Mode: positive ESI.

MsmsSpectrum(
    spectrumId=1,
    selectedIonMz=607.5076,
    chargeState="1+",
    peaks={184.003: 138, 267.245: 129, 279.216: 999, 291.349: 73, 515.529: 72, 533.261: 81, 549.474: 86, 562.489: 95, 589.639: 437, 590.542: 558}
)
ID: Best ion formula, uncertain: C41H67O3+. Another ion of the same compound would help confirm this. Some main peaks are unassigned, so the spectrum may be mixed. Elutes at 45.2 min.

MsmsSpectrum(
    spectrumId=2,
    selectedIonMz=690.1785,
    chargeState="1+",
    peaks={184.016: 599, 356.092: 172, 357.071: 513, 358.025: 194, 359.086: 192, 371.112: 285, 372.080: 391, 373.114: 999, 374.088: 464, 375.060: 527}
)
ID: Tentative formulas, best first: C33H33NNaO14+ 0.21. Elutes at 48.2 min.

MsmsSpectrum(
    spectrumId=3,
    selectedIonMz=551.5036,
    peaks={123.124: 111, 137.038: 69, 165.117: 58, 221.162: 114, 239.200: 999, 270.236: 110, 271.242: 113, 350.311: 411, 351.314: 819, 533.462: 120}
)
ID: The ion is C35H67O4+. This scan alone may not settle the call. Elutes at 46.9 min.

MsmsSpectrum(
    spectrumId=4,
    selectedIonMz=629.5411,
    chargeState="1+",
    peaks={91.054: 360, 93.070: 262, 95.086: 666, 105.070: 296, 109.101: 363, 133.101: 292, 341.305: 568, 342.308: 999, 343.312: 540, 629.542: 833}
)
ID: Fragments with one fitting formula: 133.101 C10H13+, 109.101 C8H13+, 105.070 C8H9+, 95.086 C7H11+, 93.070 C7H9+, 91.054 C7H7+. Elutes at 47.3 min.

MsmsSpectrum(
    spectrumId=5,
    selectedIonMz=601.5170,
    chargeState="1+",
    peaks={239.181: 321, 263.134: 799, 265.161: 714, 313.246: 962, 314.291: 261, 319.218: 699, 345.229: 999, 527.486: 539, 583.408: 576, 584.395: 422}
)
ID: Best ion formula, uncertain: C39H69O4+. This scan alone may not settle the call. Elutes at 44.3 min.

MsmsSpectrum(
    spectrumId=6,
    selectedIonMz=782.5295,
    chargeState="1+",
    peaks={184.027: 146, 509.510: (50, "C37H65+"), 510.484: 132, 583.557: 133, 584.538: 999, 642.634: 79, 671.539: 73, 682.497: (195, "C42H69NO4P+"), 724.583: 77, 765.577: 290}
)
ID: Best ion formula, uncertain: C43H77NO9P+. Elutes at 46.7 min.

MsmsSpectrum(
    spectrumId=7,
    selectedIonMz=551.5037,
    peaks={95.086: (158, "C7H11+"), 97.101: (63, "C7H13+"), 109.101: (123, "C8H13+"), 111.117: (21, "C8H15+"), 123.117: (77, "C9H15+"), 137.133: (44, "C10H17+"), 151.148: (20, "C11H19+"), 221.226: (26, "C16H29+"), 239.237: (180, "C16H31O+"), 551.503: (999, "precursor")}
)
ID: The ion is C35H67O4+. Likely class: Glycerolipids. Estimated probability 1.00. Elutes at 45.9 min.

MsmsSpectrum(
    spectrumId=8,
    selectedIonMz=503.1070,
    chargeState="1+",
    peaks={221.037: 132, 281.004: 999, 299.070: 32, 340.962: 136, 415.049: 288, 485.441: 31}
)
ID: Reads as siloxane background ion. This scan alone may not settle the call. Estimated probability 0.93. Elutes at 42.8 min.

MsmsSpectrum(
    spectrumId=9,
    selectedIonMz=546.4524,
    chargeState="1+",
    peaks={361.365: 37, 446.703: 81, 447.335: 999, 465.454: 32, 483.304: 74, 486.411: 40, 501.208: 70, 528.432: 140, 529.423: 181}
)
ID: Tentative formulas, best first: C34H60NO4+ 0.31. Elutes at 43.8 min.

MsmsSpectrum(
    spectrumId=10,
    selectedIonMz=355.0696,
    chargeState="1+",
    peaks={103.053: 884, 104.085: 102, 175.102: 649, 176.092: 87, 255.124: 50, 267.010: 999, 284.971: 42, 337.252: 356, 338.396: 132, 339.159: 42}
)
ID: Reads as siloxane background ion. This scan alone may not settle the call. Estimated probability 0.93. Elutes at 48.6 min.

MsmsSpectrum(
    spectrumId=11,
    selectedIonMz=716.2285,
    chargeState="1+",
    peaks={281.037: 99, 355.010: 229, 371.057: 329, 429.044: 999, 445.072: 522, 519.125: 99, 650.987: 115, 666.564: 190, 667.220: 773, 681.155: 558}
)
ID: Reads as siloxane background ion. This scan alone may not settle the call. Estimated probability 0.93. Elutes at 47.3 min.

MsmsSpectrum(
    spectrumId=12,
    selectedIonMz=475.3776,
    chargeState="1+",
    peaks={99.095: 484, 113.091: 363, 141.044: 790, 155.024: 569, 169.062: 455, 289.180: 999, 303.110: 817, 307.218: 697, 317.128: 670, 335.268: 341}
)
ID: Best ion formula, uncertain: C30H51O4+. Some main peaks are unassigned, so the spectrum may be mixed. Elutes at 48.2 min.

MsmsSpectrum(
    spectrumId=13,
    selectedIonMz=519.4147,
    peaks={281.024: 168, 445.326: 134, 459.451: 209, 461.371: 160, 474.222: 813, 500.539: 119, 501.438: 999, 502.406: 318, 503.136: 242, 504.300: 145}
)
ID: Best ion formula, uncertain: C31H55N2O4+. Another ion of the same compound would help confirm this. Some main peaks are unassigned, so the spectrum may be mixed. Elutes at 48.7 min.

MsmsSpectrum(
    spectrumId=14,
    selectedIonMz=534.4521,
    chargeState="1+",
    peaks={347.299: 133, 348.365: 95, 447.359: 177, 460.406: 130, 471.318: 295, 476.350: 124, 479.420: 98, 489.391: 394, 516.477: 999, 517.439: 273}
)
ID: Best ion formula, uncertain: C33H60NO4+. This scan alone may not settle the call. Some main peaks are unassigned, so the spectrum may be mixed. Elutes at 45.9 min.

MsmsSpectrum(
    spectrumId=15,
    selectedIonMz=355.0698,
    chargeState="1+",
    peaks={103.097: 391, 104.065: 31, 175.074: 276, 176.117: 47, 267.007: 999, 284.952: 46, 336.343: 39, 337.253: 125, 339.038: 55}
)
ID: Reads as siloxane background ion. This scan alone may not settle the call. Estimated probability 0.93. Elutes at 42.9 min.

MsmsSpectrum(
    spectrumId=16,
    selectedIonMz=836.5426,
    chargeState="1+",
    peaks={95.086: (168, "C7H11+"), 120.966: 137, 131.085: (121, "C10H11+"), 184.073: (398, "C5H15NO4P+"), 207.998: 825, 341.304: (243, "C21H41O3+"), 629.546: 142, 651.533: 999, 748.493: (193, "C42H71NO8P+ loss of C4H8O2"), 749.499: 187}
)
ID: The ion is C46H79NO10P+. Likely class: Glycerophospholipids. Estimated probability 1.00. Elutes at 44.3 min.

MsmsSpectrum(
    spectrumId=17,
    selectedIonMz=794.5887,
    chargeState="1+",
    peaks={95.086: (55, "C7H11+"), 109.101: (40, "C8H13+"), 184.073: (69, "C5H15NO4P+"), 198.974: 112, 239.237: (41, "C16H31O+"), 265.253: (59, "C18H33O+"), 313.274: (64, "C19H37O3+"), 339.290: (89, "C21H39O3+"), 577.519: (999, "C37H69O4+")}
)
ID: Best ion formula, uncertain: C42H85NO10P+. Elutes at 47.8 min.

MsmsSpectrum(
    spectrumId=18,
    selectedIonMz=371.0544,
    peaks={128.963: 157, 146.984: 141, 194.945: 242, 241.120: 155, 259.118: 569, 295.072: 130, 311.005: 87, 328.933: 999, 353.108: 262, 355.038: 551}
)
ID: Reads as metal adduct ion. This scan alone may not settle the call. Estimated probability 0.73. Elutes at 44.4 min.

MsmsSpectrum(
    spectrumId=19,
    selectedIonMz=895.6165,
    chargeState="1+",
    peaks={91.054: (69, "C7H7+"), 93.070: (52, "C7H9+"), 95.085: (70, "C7H11+"), 102.055: (397, "C4H8NO2+"), 109.101: (58, "C8H13+"), 131.086: (68, "C10H11+"), 341.305: (85, "C21H41O3+"), 487.222: 64, 610.251: 84, 651.534: 999}
)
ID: Tentatively the lipid PS 43:6 (C49H84NO10P, [M+NH4]+). Estimated probability 0.65. Elutes at 48.3 min.

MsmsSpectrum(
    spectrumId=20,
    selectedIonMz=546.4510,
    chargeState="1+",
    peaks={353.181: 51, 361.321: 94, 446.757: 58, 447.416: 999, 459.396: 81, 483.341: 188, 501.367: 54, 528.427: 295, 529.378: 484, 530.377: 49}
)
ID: Best ion formula, uncertain: C34H60NO4+. This scan alone may not settle the call. Elutes at 44.8 min.

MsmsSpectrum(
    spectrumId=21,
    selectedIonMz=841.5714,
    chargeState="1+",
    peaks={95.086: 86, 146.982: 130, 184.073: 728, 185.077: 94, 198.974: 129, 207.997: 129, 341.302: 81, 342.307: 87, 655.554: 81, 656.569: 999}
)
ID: Fragments with one fitting formula: 95.086 C7H11+. Elutes at 44.3 min.

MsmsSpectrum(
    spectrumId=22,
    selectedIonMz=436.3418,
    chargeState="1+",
    peaks={98.984: 820, 100.112: 999, 100.859: 75, 109.102: (85, "C8H13+"), 149.023: (468, "C8H5O3+"), 167.001: 76, 249.860: 70, 251.046: 137, 324.233: 112, 377.858: 66}
)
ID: Best ion formula, uncertain: C26H46NO4+. Another ion of the same compound would help confirm this. Estimated probability 0.56. Elutes at 43.4 min.

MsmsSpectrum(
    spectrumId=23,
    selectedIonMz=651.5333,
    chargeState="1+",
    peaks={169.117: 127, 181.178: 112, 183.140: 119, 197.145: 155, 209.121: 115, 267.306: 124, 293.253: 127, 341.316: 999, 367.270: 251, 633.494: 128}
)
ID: The ion is C43H71O4+. This scan alone may not settle the call. Some main peaks are unassigned, so the spectrum may be mixed. Elutes at 48.4 min.

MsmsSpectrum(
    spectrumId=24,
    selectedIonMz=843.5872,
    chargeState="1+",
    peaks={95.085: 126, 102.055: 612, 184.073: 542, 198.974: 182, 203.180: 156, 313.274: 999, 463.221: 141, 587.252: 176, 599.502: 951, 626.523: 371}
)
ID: Fragments with one fitting formula: 102.055 C4H8NO2+, 95.085 C7H11+. Elutes at 43.0 min.

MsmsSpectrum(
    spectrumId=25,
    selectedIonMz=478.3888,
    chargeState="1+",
    peaks={95.086: (266, "C7H11+"), 127.112: (226, "C8H15O+"), 137.133: (343, "C10H17+"), 149.023: (890, "C8H5O3+"), 154.159: (696, "C10H20N+"), 155.143: (249, "C10H19O+"), 156.175: (632, "C10H22N+"), 172.170: (785, "C10H22NO+"), 237.079: 416, 460.341: 999}
)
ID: Best ion formula, uncertain: C29H52NO4+. This scan alone may not settle the call. Estimated probability 0.76. Elutes at 43.2 min.

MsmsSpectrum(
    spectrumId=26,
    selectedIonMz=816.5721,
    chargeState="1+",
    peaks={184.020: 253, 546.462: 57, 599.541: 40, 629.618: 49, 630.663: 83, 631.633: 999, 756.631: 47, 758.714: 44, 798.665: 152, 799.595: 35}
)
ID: Best ion formula, uncertain: C44H83NO10P+. This scan alone may not settle the call. Elutes at 48.4 min.

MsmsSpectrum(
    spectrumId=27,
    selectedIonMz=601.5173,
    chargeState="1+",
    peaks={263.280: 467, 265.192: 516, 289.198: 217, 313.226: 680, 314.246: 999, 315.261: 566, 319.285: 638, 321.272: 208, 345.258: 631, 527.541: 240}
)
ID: Best ion formula, uncertain: C39H69O4+. Elutes at 43.1 min.

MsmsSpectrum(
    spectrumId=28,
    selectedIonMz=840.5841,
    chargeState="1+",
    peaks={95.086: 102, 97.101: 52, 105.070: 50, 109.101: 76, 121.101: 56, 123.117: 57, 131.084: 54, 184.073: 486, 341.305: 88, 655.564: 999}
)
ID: Fragments with one fitting formula: 123.117 C9H15+, 121.101 C9H13+, 109.101 C8H13+, 105.070 C8H9+, 97.101 C7H13+, 95.086 C7H11+. Elutes at 46.3 min.

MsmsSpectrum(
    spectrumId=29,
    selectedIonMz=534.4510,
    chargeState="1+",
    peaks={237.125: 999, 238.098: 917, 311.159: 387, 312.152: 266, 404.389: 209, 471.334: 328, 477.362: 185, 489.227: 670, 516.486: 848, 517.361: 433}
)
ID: Best ion formula, uncertain: C33H60NO4+. This scan alone may not settle the call. Some main peaks are unassigned, so the spectrum may be mixed. Elutes at 44.8 min.

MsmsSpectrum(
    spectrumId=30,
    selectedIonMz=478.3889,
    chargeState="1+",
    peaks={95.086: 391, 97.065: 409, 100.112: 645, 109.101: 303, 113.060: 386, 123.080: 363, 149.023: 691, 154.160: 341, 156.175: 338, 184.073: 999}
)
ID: Fragments with one fitting formula: 156.175 C10H22N+, 113.060 C6H9O2+, 109.101 C8H13+, 100.112 C6H14N+, 97.065 C6H9O+, 95.086 C7H11+. Elutes at 46.7 min.

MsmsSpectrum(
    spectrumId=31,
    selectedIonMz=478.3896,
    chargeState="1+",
    peaks={94.861: 369, 100.112: (462, "C6H14N+"), 109.065: (358, "C7H9O+"), 123.118: (359, "C9H15+"), 127.112: (403, "C8H15O+"), 149.023: (999, "C8H5O3+"), 156.174: (597, "C10H22N+"), 169.084: 351, 337.277: 431, 460.347: 531}
)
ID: Best ion formula, uncertain: C29H52NO4+. This scan alone may not settle the call. Estimated probability 0.74. Elutes at 45.6 min.

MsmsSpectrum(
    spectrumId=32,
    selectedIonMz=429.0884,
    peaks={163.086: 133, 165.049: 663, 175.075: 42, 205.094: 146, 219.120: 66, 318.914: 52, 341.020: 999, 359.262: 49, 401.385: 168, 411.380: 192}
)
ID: Reads as siloxane background ion. This scan alone may not settle the call. Estimated probability 0.93. Elutes at 43.0 min.

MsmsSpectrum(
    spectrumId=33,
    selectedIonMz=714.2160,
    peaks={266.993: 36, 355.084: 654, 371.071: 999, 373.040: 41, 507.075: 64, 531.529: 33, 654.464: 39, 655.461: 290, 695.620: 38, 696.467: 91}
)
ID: Tentative formulas, best first: C36H37NNaO13+ 0.09. Elutes at 48.0 min.

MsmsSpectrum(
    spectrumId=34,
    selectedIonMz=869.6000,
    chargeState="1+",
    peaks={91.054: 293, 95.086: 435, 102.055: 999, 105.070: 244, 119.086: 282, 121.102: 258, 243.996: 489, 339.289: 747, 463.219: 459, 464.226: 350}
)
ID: Fragments with one fitting formula: 121.102 C9H13+, 119.086 C9H11+, 105.070 C8H9+, 102.055 C4H8NO2+, 95.086 C7H11+, 91.054 C7H7+. Elutes at 44.2 min.

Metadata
Species: Mus musculus
Acquired on: LTQ Orbitrap Velos Pro
Time: 1 days
Method: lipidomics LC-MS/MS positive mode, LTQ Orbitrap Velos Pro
Material: lung
Data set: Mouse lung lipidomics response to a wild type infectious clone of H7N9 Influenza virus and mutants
Keywords: omics, lipidomics, H7N9
Repository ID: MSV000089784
